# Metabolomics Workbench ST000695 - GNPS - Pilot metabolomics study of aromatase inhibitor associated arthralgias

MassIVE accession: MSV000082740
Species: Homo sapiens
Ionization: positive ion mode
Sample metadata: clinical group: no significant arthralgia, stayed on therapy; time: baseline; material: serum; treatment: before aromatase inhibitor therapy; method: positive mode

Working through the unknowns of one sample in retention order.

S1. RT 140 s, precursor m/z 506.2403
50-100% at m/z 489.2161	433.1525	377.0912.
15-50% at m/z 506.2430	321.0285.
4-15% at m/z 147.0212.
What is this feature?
Likely formula C23H38O7P2 ([M+NH4]+, ion C23H42NO7P2+).
Annotated peaks: 506.2430 = precursor; 489.2161 = C23H39O7P2+; 433.1525 = C19H31O7P2+; 377.0912 = C15H23O7P2+; 321.0285 = C11H15O7P2+; 147.0212 = C5H8O3P+
Possible structures for C23H38O7P2 [M+NH4]+ (probability): CC(C)(C)c1cc(C(C)(C)C)c(OP2OCC3(CO2)COP(=O)(O)OC3)c(C(C)(C)C)c1 (in silico) (0.18); other (0.82)

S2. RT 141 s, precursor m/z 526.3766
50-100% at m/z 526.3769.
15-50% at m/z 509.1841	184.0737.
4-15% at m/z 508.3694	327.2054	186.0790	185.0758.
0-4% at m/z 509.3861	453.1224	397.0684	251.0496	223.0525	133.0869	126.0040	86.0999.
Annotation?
Ion formula probably C26H55NO7P+. What was isolated is the M+2 isotope of that ion.

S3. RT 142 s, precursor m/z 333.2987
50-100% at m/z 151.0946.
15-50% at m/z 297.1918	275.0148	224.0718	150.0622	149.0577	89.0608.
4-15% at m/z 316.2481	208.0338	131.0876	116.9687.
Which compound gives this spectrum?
Composition C19H41O4+; not identified further. This scan alone may not settle the call.

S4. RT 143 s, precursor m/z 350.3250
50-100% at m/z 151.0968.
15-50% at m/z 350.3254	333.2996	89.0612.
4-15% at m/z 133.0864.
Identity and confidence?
[M+NH4]+ of C19H40O4; a weak lead is 2-[2-(2-tridecoxyethoxy)ethoxy]ethanol, CCCCCCCCCCCCCOCCOCCOCCO or something close to it. Likely class: Organooxygen compounds.
Annotated peaks: 350.3254 = precursor; 333.2996 = C19H41O4+; 151.0968 = C6H15O4+
Possible structures for C19H40O4 [M+NH4]+ (probability): 2-[2-(2-tridecoxyethoxy)ethoxy]ethanol, CCCCCCCCCCCCCOCCOCCOCCO (0.51); other (0.49)

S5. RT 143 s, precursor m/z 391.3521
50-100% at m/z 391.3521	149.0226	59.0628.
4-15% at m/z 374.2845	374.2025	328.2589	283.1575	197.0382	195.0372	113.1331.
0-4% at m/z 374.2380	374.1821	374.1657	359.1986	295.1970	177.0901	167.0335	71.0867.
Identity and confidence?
Composition C21H47N2O4+; not identified further. Another ion of the same compound would help confirm this.

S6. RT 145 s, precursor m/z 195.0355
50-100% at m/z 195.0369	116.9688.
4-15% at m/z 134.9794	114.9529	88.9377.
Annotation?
Reads as inorganic or metal-containing ion.

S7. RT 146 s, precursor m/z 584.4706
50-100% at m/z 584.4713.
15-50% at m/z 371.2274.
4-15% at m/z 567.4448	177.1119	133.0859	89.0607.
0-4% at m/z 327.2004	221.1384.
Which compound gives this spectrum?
[M+NH4]+ of C30H62O9; a weak lead is CCCCCCCCCCCCCCOCCOCCOCCOCCOCCOCCOCCOCCO or something close to it. Likely class: Organooxygen compounds.
Annotated peaks: 584.4713 = precursor; 567.4448 = C30H63O9+; 371.2274 = C16H35O9+; 327.2004 = C14H31O8+; 177.1119 = C8H17O4+; 133.0859 = C6H13O3+; 89.0607 = C4H9O2+
Possible structures for C30H62O9 [M+NH4]+ (probability): CCCCCCCCCCCCCCOCCOCCOCCOCCOCCOCCOCCOCCO (0.39); CCCCCCCCCCCCC(C)OCCOCCOCCOCCOCCOCCOCCOCCO (in silico) (0.05); other (0.56)

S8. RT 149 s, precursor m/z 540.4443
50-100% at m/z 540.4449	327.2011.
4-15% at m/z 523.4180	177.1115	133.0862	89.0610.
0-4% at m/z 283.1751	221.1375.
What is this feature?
Likely formula C28H58O8 ([M+NH4]+, ion C28H62NO8+).
Annotated peaks: 540.4449 = precursor; 523.4180 = C28H59O8+; 327.2011 = C14H31O8+; 283.1751 = C12H27O7+
Possible structures for C28H58O8 [M+NH4]+ (probability): CCCCCCCCCCCCCCOCCOCCOCCOCCOCCOCCOCCO (0.26); CCCCCCCCCCCCC(C)OCCOCCOCCOCCOCCOCCOCCO (in silico) (0.06); other (0.68)

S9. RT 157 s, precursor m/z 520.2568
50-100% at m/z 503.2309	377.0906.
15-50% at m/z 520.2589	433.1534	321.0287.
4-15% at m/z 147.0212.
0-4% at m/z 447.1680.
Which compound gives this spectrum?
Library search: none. No formula scored well.

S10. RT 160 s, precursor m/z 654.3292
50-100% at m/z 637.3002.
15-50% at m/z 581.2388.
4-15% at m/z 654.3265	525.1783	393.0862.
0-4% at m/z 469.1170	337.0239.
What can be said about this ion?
Ion formula probably C33H54NO8P2+. This spectrum alone may not be enough to confirm it.

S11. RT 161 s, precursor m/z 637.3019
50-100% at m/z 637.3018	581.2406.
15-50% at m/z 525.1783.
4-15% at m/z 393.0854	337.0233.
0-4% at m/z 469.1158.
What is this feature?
Ion formula probably C33H51O8P2+. Another ion of the same compound would help confirm this.
Annotated peaks: 637.3018 = precursor; 581.2406 = C29H43O8P2+; 525.1783 = C25H35O8P2+; 469.1158 = C21H27O8P2+; 393.0854 = C15H23O8P2+

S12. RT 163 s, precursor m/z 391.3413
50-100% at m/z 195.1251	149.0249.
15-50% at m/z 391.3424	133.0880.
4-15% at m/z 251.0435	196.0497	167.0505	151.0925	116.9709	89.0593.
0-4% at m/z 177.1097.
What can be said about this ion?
Ion formula probably C22H47O5+. Another ion of the same compound would help confirm this. Much of the strong signal is not assigned to this ion.

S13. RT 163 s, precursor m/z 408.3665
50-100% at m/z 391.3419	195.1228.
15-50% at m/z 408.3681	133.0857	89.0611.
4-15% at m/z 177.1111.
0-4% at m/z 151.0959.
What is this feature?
[M+NH4]+ of C22H46O5; a weak lead is 2-[2-[2-(2-tetradecoxyethoxy)ethoxy]ethoxy]ethanol, CCCCCCCCCCCCCCOCCOCCOCCOCCO or something close to it. Likely class: Organooxygen compounds.
Annotated peaks: 408.3681 = precursor; 391.3419 = C22H47O5+; 195.1228 = C8H19O5+
Possible structures for C22H46O5 [M+NH4]+ (probability): 2-[2-[2-(2-tetradecoxyethoxy)ethoxy]ethoxy]ethanol, CCCCCCCCCCCCCCOCCOCCOCCOCCO (0.51); other (0.49)

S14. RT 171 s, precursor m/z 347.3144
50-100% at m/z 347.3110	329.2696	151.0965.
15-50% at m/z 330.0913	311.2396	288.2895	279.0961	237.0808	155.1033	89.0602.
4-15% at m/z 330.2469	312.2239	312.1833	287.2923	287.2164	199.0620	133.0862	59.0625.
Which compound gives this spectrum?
Ion formula probably C20H43O4+.

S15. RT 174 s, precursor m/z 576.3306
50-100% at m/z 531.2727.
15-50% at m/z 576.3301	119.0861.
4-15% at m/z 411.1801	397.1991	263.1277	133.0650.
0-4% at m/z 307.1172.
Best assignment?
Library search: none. Formula candidates: C35H46NO6+ (score 0.17, explains 100%). By mass alone: 119.0861 C9H11+.

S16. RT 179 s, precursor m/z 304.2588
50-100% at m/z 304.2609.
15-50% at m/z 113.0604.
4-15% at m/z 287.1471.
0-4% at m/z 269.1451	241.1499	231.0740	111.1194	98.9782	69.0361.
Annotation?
Ion formula probably C18H35NNaO+. Another ion of the same compound would help confirm this.

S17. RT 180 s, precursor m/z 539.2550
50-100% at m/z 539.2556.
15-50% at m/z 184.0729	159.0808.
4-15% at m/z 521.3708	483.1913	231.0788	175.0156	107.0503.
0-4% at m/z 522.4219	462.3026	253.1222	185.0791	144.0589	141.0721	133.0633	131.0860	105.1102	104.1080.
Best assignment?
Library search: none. No formula scored well. By mass alone: 131.0860 C10H11+, 107.0503 C7H7O+, 104.1080 C5H14NO+.

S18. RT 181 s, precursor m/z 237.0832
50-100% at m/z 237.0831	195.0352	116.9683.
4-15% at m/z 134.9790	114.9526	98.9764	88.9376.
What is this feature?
Likely calcium adduct ion: CaC8H21O3S+.

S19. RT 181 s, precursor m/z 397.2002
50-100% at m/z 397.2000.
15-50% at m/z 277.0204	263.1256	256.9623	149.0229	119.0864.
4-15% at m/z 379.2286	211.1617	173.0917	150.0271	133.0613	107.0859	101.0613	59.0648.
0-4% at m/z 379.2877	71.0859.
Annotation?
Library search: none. No formula scored well. By mass alone: 119.0864 C9H11+, 107.0859 C8H11+, 71.0859 C5H11+.

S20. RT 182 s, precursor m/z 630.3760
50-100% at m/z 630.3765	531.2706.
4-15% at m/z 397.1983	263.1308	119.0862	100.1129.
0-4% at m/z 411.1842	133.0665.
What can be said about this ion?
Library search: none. No formula scored well. By mass alone: 119.0862 C9H11+, 100.1129 C6H14N+.

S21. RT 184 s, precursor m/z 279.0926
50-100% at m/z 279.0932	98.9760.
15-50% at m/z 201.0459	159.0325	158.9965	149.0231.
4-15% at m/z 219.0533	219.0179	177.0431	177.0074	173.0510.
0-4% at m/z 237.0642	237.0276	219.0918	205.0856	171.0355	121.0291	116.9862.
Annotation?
Composition C18H16OP+; not identified further. Much of the strong signal is not assigned to this ion.

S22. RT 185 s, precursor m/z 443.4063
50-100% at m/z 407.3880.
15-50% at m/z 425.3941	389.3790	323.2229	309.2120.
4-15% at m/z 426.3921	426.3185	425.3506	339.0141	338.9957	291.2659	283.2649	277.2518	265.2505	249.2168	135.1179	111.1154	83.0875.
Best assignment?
Ion formula probably C27H55O4+.
Annotated peaks: 407.3880 = C27H51O2+; 389.3790 = C27H49O+; 283.2649 = C18H35O2+; 135.1179 = C10H15+
Possible structures for C27H54O4 [M+H]+ (probability): 13,16-dihydroxyheptacosanoic acid, CCCCCCCCCCCC(O)CCC(O)CCCCCCCCCCCC(=O)O (0.05); 15,18-dihydroxyheptacosanoic acid, CCCCCCCCCC(O)CCC(O)CCCCCCCCCCCCCC(=O)O (0.04); other (0.91)

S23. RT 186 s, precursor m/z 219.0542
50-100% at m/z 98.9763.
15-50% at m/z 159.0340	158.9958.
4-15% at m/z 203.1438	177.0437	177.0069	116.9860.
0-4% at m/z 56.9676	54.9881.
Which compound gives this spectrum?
Reads as metal adduct ion.

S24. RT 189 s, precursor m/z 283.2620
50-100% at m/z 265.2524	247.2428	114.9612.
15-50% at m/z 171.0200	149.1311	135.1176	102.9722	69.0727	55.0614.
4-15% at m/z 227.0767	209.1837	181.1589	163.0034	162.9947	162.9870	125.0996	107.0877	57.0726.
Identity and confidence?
A weak lead: FA 18:1, C18H34O2, [M+H]+.

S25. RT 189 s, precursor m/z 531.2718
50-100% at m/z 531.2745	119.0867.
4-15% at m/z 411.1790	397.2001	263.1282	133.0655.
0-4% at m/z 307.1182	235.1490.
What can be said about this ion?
Ion formula probably C33H39O6+. Another ion of the same compound would help confirm this.
Annotated peaks: 531.2745 = precursor; 411.1790 = C24H27O6+; 397.2001 = C24H29O5+; 307.1182 = C16H19O6+; 263.1282 = C15H19O4+; 235.1490 = C18H19+; 133.0655 = C9H9O+; 119.0867 = C9H11+
